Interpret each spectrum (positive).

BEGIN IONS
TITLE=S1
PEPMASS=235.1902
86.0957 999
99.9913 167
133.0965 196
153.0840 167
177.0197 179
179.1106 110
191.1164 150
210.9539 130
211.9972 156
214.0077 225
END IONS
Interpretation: Fragments with one fitting formula: 86.0957 C5H12N+. It comes off at 305 s.

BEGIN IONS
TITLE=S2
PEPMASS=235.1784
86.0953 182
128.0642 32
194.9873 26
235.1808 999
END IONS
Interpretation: Tentative composition C14H23N2O+. This scan alone may not settle the call. (p = 0.68). It comes off at 286 s.
Annotated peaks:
- 86.0953 C5H12N+
- 235.1808 precursor

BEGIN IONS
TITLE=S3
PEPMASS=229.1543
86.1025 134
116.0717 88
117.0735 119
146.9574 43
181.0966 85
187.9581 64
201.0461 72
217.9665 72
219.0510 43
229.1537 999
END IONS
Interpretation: Tentative composition C11H21N2O3+. This scan alone may not settle the call. It comes off at 121 s.

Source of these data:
Source: Homo sapiens
MS platform: maXis
Preparation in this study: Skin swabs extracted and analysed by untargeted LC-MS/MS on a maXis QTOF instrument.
Material: skin swab
Clinical group: psoriasis
Project: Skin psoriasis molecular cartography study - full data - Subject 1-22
